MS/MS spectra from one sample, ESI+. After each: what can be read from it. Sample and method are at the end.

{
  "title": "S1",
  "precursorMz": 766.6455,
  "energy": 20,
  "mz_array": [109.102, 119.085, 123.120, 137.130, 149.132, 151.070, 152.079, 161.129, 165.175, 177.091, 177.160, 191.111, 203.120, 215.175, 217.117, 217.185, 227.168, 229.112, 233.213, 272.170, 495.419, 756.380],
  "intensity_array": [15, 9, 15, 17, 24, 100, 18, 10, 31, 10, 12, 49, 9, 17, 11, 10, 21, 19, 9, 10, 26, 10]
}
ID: By mass alone: 149.132 C11H17+, 109.102 C8H13+. RT = 422 s

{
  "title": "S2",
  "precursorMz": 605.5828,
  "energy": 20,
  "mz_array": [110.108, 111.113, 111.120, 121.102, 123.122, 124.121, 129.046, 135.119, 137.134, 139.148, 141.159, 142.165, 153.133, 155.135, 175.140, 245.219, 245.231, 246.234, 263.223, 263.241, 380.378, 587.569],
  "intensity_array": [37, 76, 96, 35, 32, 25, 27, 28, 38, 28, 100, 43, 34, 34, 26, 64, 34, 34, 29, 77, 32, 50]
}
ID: By mass alone: 139.148 C10H19+, 121.102 C9H13+. RT = 400 s

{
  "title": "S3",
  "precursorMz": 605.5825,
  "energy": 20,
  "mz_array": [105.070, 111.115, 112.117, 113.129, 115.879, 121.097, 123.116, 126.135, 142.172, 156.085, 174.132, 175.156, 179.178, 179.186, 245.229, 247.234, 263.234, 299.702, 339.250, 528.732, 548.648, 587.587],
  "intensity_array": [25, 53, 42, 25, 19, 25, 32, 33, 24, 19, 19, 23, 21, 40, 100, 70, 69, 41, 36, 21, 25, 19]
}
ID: By mass alone: 121.097 C4H13N2O2+, 105.070 C8H9+. RT = 402 s

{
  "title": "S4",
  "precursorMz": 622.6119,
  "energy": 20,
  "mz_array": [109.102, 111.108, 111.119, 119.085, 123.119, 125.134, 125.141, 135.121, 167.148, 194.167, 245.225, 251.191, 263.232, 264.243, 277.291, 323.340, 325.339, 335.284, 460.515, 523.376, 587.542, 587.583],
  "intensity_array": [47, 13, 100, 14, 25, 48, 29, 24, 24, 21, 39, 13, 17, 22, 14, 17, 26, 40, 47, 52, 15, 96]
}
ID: Ion formula probably C40H80NO3+. Some main peaks are unassigned, so the spectrum may be mixed. RT = 401 s

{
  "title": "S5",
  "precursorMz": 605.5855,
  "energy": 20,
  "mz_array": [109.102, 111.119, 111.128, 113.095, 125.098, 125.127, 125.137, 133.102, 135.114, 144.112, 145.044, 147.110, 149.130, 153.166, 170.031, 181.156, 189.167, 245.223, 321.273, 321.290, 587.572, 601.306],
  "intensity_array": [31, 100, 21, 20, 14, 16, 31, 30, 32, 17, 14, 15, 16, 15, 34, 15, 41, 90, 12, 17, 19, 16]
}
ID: Ion formula probably C40H77O3+. Some main peaks are unassigned, so the spectrum may be mixed. RT = 401 s

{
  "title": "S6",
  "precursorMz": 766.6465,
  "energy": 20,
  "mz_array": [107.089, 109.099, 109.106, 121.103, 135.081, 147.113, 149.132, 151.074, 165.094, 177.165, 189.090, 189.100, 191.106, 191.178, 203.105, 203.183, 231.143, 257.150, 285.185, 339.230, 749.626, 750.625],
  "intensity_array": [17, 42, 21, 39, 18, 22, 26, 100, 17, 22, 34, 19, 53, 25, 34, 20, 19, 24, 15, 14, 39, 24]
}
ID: Neutral losses: NH3 to 749.626. By mass alone: 149.132 C11H17+, 135.081 C9H11O+. RT = 423 s

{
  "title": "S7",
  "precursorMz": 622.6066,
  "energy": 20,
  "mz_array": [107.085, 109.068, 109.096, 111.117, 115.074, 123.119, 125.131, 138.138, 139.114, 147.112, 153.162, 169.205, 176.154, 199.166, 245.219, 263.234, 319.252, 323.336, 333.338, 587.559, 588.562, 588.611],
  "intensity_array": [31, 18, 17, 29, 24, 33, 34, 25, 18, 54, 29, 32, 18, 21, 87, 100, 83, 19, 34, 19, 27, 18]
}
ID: By mass alone: 125.131 C9H17+, 111.117 C8H15+. RT = 402 s

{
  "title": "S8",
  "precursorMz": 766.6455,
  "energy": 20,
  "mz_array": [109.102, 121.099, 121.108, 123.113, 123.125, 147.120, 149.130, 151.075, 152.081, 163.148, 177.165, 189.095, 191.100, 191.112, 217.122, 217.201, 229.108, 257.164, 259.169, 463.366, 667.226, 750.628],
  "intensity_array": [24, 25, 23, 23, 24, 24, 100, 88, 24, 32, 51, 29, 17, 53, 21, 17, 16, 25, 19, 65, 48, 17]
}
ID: By mass alone: 163.148 C12H19+, 109.102 C8H13+. RT = 422 s

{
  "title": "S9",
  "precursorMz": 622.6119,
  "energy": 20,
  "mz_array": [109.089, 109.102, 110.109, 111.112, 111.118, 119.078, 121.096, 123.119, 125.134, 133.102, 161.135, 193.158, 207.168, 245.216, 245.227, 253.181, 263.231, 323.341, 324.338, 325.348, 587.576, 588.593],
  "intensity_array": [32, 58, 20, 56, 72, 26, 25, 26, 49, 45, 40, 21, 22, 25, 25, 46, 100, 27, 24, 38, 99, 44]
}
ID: Neutral losses: H2O + NH3 to 587.576. By mass alone: 133.102 C10H13+, 125.134 C9H17+, 121.096 C4H13N2O2+, 109.102 C8H13+. RT = 401 s

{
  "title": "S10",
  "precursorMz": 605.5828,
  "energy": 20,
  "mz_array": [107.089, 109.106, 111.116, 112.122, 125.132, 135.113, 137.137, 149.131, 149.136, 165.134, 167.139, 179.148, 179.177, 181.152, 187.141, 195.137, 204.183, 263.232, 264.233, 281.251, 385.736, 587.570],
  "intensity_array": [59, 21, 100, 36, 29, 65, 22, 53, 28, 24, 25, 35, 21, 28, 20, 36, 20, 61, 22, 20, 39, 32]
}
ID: Neutral losses: H2O to 587.570. By mass alone: 125.132 C9H17+, 111.116 C8H15+. RT = 400 s

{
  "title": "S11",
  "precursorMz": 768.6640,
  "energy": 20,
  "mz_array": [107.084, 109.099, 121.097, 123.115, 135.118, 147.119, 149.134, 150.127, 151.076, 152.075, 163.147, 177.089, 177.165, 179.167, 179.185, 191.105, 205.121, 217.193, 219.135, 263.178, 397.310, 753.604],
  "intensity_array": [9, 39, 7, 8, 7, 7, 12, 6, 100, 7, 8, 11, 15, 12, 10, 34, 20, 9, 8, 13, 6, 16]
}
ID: Ion formula probably C53H86NO2+. This scan alone may not settle the call. RT = 429 s.
Peaks: 107.084 C8H11+; 135.118 C10H15+; 149.134 C11H17+; 150.127 C10H16N+; 151.076 C9H11O2+; 163.147 C12H19+; 177.165 C13H21+; 205.121 C13H17O2+; 263.178 C20H23+; 397.310 C27H41O2+

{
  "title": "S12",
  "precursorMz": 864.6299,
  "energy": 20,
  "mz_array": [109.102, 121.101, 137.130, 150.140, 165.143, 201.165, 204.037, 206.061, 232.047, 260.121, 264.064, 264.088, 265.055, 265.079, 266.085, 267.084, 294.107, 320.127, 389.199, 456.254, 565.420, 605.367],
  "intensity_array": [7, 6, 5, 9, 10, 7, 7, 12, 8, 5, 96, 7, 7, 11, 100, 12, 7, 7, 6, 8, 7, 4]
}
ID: By mass alone: 121.101 C9H13+, 109.102 C8H13+. RT = 414 s

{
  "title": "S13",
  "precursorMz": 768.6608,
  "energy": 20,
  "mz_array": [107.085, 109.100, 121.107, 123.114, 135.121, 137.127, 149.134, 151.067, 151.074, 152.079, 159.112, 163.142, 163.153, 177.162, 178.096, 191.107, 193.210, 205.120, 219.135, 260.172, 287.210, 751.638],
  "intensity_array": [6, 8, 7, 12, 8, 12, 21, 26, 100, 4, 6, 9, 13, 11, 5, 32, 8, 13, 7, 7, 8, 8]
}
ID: Ion formula probably C53H86NO2+. This scan alone may not settle the call. RT = 428 s.
Peaks: 107.085 C8H11+; 109.100 C8H13+; 149.134 C11H17+; 151.074 C9H11O2+; 191.107 C12H15O2+; 751.638 C53H83O2+ (NH3 lost)

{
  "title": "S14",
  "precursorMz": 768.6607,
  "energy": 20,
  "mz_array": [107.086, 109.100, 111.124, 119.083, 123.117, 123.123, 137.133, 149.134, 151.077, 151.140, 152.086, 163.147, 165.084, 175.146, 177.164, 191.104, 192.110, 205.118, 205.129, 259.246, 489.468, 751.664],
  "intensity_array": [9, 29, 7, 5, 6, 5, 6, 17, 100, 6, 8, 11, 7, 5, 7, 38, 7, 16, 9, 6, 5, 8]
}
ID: Ion formula probably C53H86NO2+. This scan alone may not settle the call. RT = 430 s.
Peaks: 107.086 C8H11+; 109.100 C8H13+; 123.117 C9H15+; 137.133 C10H17+; 151.077 C9H11O2+; 163.147 C12H19+; 177.164 C13H21+; 489.468 C33H61O2+

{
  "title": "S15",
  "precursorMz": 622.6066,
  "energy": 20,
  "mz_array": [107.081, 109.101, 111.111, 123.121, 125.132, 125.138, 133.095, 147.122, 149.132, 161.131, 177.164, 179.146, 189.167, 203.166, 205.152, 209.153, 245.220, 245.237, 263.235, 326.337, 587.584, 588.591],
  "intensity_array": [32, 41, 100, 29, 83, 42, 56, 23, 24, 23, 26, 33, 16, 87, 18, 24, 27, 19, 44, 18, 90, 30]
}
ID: By mass alone: 125.132 C9H17+, 109.101 C8H13+, 107.081 C3H11N2O2+. RT = 401 s

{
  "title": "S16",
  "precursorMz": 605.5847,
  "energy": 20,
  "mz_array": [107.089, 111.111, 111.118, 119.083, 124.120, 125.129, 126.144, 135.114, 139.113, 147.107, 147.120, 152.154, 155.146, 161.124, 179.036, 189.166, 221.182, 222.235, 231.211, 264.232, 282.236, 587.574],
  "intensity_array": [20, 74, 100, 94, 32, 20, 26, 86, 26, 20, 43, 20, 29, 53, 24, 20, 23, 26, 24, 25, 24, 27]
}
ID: Neutral losses: H2O to 587.574. By mass alone: 139.113 C9H15O+. RT = 402 s

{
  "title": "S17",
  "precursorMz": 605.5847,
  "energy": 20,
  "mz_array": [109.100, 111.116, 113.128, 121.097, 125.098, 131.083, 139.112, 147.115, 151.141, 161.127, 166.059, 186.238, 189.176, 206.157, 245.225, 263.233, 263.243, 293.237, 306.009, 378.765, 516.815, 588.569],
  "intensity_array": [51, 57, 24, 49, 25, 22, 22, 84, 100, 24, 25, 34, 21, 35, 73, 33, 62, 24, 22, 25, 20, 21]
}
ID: By mass alone: 111.116 C8H15+. RT = 401 s

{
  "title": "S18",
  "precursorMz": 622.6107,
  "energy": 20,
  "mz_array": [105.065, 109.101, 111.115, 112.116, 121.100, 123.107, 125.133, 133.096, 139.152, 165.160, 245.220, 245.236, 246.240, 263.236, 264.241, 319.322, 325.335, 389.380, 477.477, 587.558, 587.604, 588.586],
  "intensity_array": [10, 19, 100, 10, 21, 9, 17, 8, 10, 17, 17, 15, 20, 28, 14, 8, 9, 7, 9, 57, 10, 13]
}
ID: Ion formula probably C40H80NO3+. RT = 400 s

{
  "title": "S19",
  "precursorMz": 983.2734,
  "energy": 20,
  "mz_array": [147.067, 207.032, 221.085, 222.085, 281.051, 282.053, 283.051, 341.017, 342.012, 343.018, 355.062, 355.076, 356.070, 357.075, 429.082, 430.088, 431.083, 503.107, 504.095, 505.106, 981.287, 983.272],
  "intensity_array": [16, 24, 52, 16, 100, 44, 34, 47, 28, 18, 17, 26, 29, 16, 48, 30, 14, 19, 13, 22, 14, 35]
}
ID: Likely siloxane background ion. RT = 439 s

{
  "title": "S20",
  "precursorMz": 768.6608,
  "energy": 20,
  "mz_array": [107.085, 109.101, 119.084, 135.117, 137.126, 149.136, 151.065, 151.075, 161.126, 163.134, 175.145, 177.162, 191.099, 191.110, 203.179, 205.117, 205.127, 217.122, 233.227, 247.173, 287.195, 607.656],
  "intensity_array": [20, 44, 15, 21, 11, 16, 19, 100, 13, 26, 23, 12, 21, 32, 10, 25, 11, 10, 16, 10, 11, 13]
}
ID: Ion formula probably C53H86NO2+. This scan alone may not settle the call. Some main peaks are unassigned, so the spectrum may be mixed. RT = 427 s

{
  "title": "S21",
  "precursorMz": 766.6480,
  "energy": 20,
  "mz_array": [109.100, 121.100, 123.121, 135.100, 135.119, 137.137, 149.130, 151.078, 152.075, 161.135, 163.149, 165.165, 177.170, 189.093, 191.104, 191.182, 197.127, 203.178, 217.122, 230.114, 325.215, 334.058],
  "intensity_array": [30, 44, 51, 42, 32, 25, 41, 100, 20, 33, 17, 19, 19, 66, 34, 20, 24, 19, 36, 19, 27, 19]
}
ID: By mass alone: 163.149 C12H19+. RT = 423 s

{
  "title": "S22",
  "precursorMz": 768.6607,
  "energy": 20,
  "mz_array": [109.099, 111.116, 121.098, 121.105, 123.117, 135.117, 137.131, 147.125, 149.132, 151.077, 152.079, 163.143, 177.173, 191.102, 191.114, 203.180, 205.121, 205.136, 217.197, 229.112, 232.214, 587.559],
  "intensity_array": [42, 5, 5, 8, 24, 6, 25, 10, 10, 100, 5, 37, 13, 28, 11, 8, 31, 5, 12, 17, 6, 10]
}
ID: Ion formula probably C53H86NO2+. This scan alone may not settle the call. RT = 430 s.
Peaks: 111.116 C8H15+; 123.117 C9H15+; 135.117 C10H15+; 149.132 C11H17+; 151.077 C9H11O2+; 203.180 C15H23+; 205.121 C13H17O2+; 217.197 C16H25+; 587.559 C43H71+ (C10H15NO2 lost)

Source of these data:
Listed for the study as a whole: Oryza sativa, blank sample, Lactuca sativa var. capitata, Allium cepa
MS platform: Waters Xevo G2 Q-Tof
Sample metadata: tissue: leaf, stem; organism: Lactuca sativa var. crispa; growth med: soil (promix and vermiculite)
Title: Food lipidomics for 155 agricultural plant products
